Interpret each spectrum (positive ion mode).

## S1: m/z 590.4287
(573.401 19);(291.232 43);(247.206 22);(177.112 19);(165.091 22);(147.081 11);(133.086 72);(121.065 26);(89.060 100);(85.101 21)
Fragments with one fitting formula: 165.091 C10H13O2+, 133.086 C6H13O3+, 121.065 C8H9O+, 89.060 C4H9O2+, 85.101 C6H13+. Possible markers: 133.086 (polyethylene glycol unit), 89.060 (polyethylene glycol unit). No formula scored well. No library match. Elutes at 527 s.

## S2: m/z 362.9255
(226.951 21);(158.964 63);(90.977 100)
Reads as inorganic or metal-containing ion. (p = 0.80). Elutes at 644 s.

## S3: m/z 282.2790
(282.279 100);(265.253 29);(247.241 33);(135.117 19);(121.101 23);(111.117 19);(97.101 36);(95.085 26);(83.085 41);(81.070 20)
A weak lead: FA 18:1 amide, C18H35NO, [M+H]+. (p = 0.64). Elutes at 588 s.
Assigned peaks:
- 282.279 = C18H36NO+ precursor
- 265.253 = C18H33O+ loss of NH3
- 247.241 = C18H31+ loss of H2O + NH3
- 135.117 = C10H15+
- 121.101 = C9H13+
- 111.117 = C8H15+
- 97.101 = C7H13+
- 95.085 = C7H11+
- 83.085 = C6H11+
- 81.070 = C6H9+

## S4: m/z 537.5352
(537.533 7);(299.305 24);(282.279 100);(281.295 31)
Likely N-[2-(hexadecanoylamino)ethyl]hexadecanamide, CCCCCCCCCCCCCCCC(=O)NCCNC(=O)CCCCCCCCCCCCCCC or a close isomer (C34H68N2O2, [M+H]+). Class: Fatty Acyls. (p = 0.73). Elutes at 636 s.
Structure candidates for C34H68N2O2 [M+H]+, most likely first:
- N-[2-(hexadecanoylamino)ethyl]hexadecanamide, CCCCCCCCCCCCCCCC(=O)NCCNC(=O)CCCCCCCCCCCCCCC: 0.73
- 2-hexyl-N-[2-(2-hexyldecanoylamino)ethyl]decanamide, CCCCCCCCC(CCCCCC)C(=O)NCCNC(=O)C(CCCCCC)CCCCCCCC: 0.04
- other: 0.23
Assigned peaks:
- 537.533 = C34H69N2O2+ precursor
- 299.305 = C18H39N2O+
- 282.279 = C18H36NO+
- 281.295 = C18H37N2+

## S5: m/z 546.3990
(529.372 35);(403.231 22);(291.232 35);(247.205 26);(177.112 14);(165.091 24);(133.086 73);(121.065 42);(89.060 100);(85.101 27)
Tentatively CCCCCCCCCc1ccc(OCCOCCOCCOCCOCCOCCOCCO)cc1 or a related isomer (C29H52O8, [M+NH4]+). Class: Benzene and substituted derivatives. (p = 0.52). Elutes at 525 s.
Structure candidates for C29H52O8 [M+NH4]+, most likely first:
- CCCCCCCCCc1ccc(OCCOCCOCCOCCOCCOCCOCCO)cc1: 0.22
- CCCCCCC(C)(C)c1ccc(OCCOCCOCCOCCOCCOCCOCCO)cc1: 0.18
- other: 0.60
Assigned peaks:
- 529.372 = C29H53O8+ loss of NH3
- 403.231 = C20H35O8+
- 291.232 = C19H31O2+
- 247.205 = C17H27O+
- 165.091 = C10H13O2+
- 121.065 = C8H9O+
- 85.101 = C6H13+

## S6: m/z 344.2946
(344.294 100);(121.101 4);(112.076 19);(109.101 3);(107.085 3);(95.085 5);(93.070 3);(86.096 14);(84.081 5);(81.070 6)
Probably FA 18:4 amide of piperidine, C23H37NO, as [M+H]+. (p = 0.73). Elutes at 543 s.
Assigned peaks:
- 344.294 = C23H38NO+ precursor
- 121.101 = C9H13+
- 112.076 = C6H10NO+
- 109.101 = C8H13+
- 107.085 = C8H11+
- 95.085 = C7H11+
- 93.070 = C7H9+
- 86.096 = C5H12N+
- 84.081 = C5H10N+
- 81.070 = C6H9+

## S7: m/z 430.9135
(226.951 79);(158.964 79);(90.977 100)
Likely salt cluster ion: C6H6O12Na7+. (p = 0.84). Elutes at 634 s.

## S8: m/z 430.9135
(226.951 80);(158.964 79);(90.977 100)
Likely salt cluster ion: C6H6O12Na7+. (p = 0.84). Elutes at 639 s.

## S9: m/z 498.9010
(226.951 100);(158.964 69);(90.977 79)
Likely salt cluster ion: C7H3O10F6Na6+. (p = 0.96). Elutes at 649 s.

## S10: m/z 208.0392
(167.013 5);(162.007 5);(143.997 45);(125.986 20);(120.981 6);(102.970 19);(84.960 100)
Likely calcium adduct ion: CaC7H10N3O2+. (p = 0.80). Elutes at 527 s.

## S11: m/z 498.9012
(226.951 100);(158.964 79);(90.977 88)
Likely salt cluster ion: C7H3O10F6Na6+. (p = 0.96). Elutes at 664 s.

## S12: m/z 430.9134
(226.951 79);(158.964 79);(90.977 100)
Likely salt cluster ion: C6H6O12Na7+. (p = 0.84). Elutes at 654 s.

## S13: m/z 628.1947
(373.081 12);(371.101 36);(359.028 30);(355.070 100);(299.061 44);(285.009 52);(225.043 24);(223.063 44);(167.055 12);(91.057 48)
Reads as siloxane background ion. (p = 0.95). Elutes at 620 s.

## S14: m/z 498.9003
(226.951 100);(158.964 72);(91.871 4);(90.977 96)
Likely salt cluster ion: C7H3O10F6Na6+. (p = 0.96). Elutes at 644 s.

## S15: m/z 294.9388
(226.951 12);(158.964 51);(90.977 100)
Reads as inorganic or metal-containing ion. (p = 0.80). Elutes at 640 s.

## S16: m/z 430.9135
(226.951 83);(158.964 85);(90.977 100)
Likely salt cluster ion: C6H6O12Na7+. (p = 0.84). Elutes at 625 s.

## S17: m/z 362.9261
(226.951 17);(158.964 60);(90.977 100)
Likely salt cluster ion: C5H5O10Na6+. (p = 0.94). Elutes at 634 s.

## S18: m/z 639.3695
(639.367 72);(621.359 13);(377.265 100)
Losses from the precursor: H2O to 621.359. Candidate ion formulas, none certain: C32H56NaO11+ (92% of fragment height). The first would be C32H56O11 as [M+Na]+. Assuming C32H56NaO11+: peaks explained: 621.359 C32H54NaO10+, 377.265 C21H38NaO4+. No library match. Elutes at 581 s.

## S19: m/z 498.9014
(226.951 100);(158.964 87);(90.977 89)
Likely salt cluster ion: C7H3O10F6Na6+. (p = 0.96). Elutes at 669 s.

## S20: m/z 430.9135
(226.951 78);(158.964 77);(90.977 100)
Likely salt cluster ion: C6H6O12Na7+. (p = 0.84). Elutes at 649 s.

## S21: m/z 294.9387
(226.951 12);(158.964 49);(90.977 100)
Reads as inorganic or metal-containing ion. (p = 0.80). Elutes at 645 s.

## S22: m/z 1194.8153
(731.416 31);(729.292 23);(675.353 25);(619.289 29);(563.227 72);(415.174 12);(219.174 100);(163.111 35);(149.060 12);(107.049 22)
[M+NH4]+ of C73H108O12, probably Antioxidant 1010, CC(C)(C)c1cc(CCC(=O)OCC(COC(=O)CCc2cc(C(C)(C)C)c(O)c(C(C)(C)C)c2)(COC(=O)CCc2cc(C(C)(C)C)c(O)c(C(C)(C)C)c2)COC(=O)CCc2cc(C(C)(C)C)c(O)c(C(C)(C)C)c2)cc(C(C)(C)C)c1O. (p = 0.85). Elutes at 661 s.
Structure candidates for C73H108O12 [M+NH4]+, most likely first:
- Antioxidant 1010, CC(C)(C)c1cc(CCC(=O)OCC(COC(=O)CCc2cc(C(C)(C)C)c(O)c(C(C)(C)C)c2)(COC(=O)CCc2cc(C(C)(C)C)c(O)c(C(C)(C)C)c2)COC(=O)CCc2cc(C(C)(C)C)c(O)c(C(C)(C)C)c2)cc(C(C)(C)C)c1O: 0.85
- other: 0.15
Assigned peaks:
- 731.416 = C44H59O9+
- 675.353 = C40H51O9+
- 415.174 = C23H27O7+
- 219.174 = C15H23O+ (piece *Cc1cc(C(C)(C)C)c(O)c(C(C)(C)C)c1)
- 163.111 = C11H15O+
- 149.060 = C9H9O2+
- 107.049 = C7H7O+ hydroxybenzyl

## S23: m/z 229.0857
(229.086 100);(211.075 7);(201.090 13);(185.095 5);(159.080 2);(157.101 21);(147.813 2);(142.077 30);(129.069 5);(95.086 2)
Tentatively trioxsalen, Cc1cc2cc3c(C)cc(=O)oc3c(C)c2o1 or a related isomer (C14H12O3, [M+H]+). Class: Coumarins and derivatives. (p = 0.63). Elutes at 542 s.
Structure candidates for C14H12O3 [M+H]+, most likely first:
- trioxsalen, Cc1cc2cc3c(C)cc(=O)oc3c(C)c2o1: 0.28
- 4,10-dimethyl-2H-pyrano[3,2-c]chromen-5-one, CC1=CCOc2c1c(=O)oc1cccc(C)c21: 0.04
- other: 0.68
Assigned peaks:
- 229.086 = C14H13O3+ precursor
- 211.075 = C14H11O2+ loss of H2O
- 201.090 = C13H13O2+ loss of CO
- 185.095 = C13H13O+ loss of CO2
- 159.080 = C11H11O+ loss of C3H2O2
- 157.101 = C12H13+ loss of C2O3
- 142.077 = C11H10+•
- 129.069 = C10H9+

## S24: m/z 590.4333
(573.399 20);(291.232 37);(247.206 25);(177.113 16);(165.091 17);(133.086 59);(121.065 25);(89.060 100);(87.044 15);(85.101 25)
Fragments with one fitting formula: 133.086 C6H13O3+, 121.065 C8H9O+, 89.060 C4H9O2+, 87.044 C4H7O2+, 85.101 C6H13+. Possible markers: 133.086 (polyethylene glycol unit), 89.060 (polyethylene glycol unit). No formula scored well. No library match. Elutes at 529 s.

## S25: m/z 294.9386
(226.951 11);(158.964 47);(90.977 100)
Reads as inorganic or metal-containing ion. (p = 0.80). Elutes at 661 s.

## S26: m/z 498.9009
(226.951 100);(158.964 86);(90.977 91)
Likely salt cluster ion: C7H3O10F6Na6+. (p = 0.96). Elutes at 654 s.

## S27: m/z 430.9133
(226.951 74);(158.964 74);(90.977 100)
Likely salt cluster ion: C6H6O12Na7+. (p = 0.84). Elutes at 660 s.

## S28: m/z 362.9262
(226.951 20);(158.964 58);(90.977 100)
Reads as inorganic or metal-containing ion. (p = 0.80). Elutes at 639 s.

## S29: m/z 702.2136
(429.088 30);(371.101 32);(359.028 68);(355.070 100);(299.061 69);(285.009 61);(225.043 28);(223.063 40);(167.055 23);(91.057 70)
Reads as siloxane background ion. (p = 0.95). Elutes at 635 s.

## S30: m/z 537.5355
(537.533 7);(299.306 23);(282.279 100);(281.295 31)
Likely N-[2-(hexadecanoylamino)ethyl]hexadecanamide, CCCCCCCCCCCCCCCC(=O)NCCNC(=O)CCCCCCCCCCCCCCC or a close isomer (C34H68N2O2, [M+H]+). Class: Fatty Acyls. (p = 0.73). Elutes at 630 s.
Structure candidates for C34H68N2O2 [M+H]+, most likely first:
- N-[2-(hexadecanoylamino)ethyl]hexadecanamide, CCCCCCCCCCCCCCCC(=O)NCCNC(=O)CCCCCCCCCCCCCCC: 0.73
- 2-hexyl-N-[2-(2-hexyldecanoylamino)ethyl]decanamide, CCCCCCCCC(CCCCCC)C(=O)NCCNC(=O)C(CCCCCC)CCCCCCCC: 0.04
- other: 0.23
Assigned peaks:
- 537.533 = C34H69N2O2+ precursor
- 299.306 = C18H39N2O+
- 282.279 = C18H36NO+
- 281.295 = C18H37N2+

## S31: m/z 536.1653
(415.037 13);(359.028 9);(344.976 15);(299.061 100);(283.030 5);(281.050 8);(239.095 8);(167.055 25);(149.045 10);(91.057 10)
Reads as siloxane background ion. (p = 0.95). Elutes at 666 s.

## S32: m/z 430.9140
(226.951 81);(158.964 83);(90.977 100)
Likely salt cluster ion: C6H6O12Na7+. (p = 0.84). Elutes at 618 s.

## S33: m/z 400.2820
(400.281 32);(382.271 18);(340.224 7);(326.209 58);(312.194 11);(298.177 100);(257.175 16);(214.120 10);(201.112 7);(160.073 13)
A weak lead: FA 18:3;O2 amide of piperidine, C23H39NO3, [M+Na]+. Another ion of the same compound would help confirm this. (p = 0.54). Elutes at 549 s.
Assigned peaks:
- 400.281 = C23H39NNaO3+ precursor
- 382.271 = C23H37NNaO2+ loss of H2O
- 340.224 = C20H31NNaO2+ loss of C3H8O
- 326.209 = C19H29NNaO2+ loss of C4H10O
- 298.177 = C17H25NNaO2+
- 257.175 = C15H24NNaO+•
- 214.120 = C12H17NNaO+
- 160.073 = C8H11NNaO+

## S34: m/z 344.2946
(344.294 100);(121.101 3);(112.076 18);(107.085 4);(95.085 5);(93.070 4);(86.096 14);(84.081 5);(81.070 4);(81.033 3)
A weak lead: FA 18:4 amide of piperidine, C23H37NO, [M+H]+. (p = 0.69). Elutes at 532 s.
Assigned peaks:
- 344.294 = C23H38NO+ precursor
- 121.101 = C9H13+
- 112.076 = C6H10NO+
- 107.085 = C8H11+
- 95.085 = C7H11+
- 93.070 = C7H9+
- 86.096 = C5H12N+
- 84.081 = C5H10N+
- 81.070 = C6H9+
- 81.033 = C5H5O+

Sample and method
MS platform: Q Exactive
Study design: A natural product standard mixture of about 300 compounds was analysed by LC-MS/MS with post-column infusion of sodium acetate, ammonium acetate or water as control. The design tests whether adduct ion abundances respond to the infused salt, validating ion identity molecular networking.
Sample: material: NIH natural product standard mixture; treatment: post-column ammonium acetate
Data set: IIN - NIH Natural Products Post-Column Salt-Addition
